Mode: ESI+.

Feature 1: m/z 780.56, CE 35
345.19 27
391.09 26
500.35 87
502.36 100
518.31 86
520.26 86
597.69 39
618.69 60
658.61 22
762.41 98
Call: Best ion formula, uncertain: C42H80NNaO8P+. This ion alone may not settle the call. Observed at 2104 s.

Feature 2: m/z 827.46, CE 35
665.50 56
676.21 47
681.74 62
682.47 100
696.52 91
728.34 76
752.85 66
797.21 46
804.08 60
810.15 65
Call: Best ion formula, uncertain: C44H68NaO13+. Observed at 2131 s.

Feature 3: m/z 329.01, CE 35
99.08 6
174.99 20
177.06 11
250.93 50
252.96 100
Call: Likely inorganic or metal-containing ion. This scan alone may not settle the call. (p = 0.78). Observed at 2172 s.

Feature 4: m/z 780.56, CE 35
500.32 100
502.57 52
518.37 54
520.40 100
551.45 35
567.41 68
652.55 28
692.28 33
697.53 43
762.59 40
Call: Best ion formula, uncertain: C42H80NNaO8P+. This ion alone may not settle the call. Observed at 2118 s.

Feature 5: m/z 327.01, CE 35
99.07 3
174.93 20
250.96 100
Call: Likely inorganic or metal-containing ion. (p = 0.65). Observed at 2173 s.

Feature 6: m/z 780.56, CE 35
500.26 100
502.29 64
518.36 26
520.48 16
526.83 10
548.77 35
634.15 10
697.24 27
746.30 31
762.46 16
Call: Best ion formula, uncertain: C42H80NNaO8P+. This ion alone may not settle the call. Observed at 2109 s.

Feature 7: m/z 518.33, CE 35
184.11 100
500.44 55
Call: Ion formula C26H49NO7P+; adduct and structure open. This scan alone may not settle the call. (p = 0.95). Observed at 2164 s.

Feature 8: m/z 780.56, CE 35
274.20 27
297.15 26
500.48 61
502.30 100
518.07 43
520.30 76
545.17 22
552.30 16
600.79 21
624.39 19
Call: Best ion formula, uncertain: C42H80NNaO8P+. Observed at 2116 s.

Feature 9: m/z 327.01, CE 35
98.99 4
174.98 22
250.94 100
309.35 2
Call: Likely inorganic or metal-containing ion. (p = 0.65). Observed at 2175 s.

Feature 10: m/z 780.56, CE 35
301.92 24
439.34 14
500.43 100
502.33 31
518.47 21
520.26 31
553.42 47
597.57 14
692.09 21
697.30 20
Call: Best ion formula, uncertain: C42H80NNaO8P+. Observed at 2106 s.

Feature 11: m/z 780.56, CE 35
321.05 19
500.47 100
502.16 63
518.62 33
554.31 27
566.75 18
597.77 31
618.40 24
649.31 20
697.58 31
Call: Best ion formula, uncertain: C42H80NNaO8P+. This ion alone may not settle the call. Observed at 2029 s.

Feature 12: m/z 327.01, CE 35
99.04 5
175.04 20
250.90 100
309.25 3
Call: Likely inorganic or metal-containing ion. This scan alone may not settle the call. (p = 0.78). Observed at 2171 s.

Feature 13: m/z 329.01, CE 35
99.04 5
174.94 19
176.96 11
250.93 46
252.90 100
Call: Likely inorganic or metal-containing ion. This scan alone may not settle the call. (p = 0.78). Observed at 2173 s.

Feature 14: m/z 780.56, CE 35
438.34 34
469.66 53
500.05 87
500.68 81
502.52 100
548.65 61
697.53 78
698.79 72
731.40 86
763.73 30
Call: Best ion formula, uncertain: C42H80NNaO8P+. This ion alone may not settle the call. Observed at 2111 s.

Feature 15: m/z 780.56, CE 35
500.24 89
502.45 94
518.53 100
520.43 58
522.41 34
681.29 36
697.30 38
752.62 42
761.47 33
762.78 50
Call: Best ion formula, uncertain: C42H80NNaO8P+. This ion alone may not settle the call. Observed at 2113 s.

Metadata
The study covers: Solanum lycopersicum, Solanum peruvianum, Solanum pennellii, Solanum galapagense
MS platform: LTQ-FT (Thermo Fisher Scientific)
Run details: cultivar: LA0716; tissue: fruit; organism: Solanum pennellii
Data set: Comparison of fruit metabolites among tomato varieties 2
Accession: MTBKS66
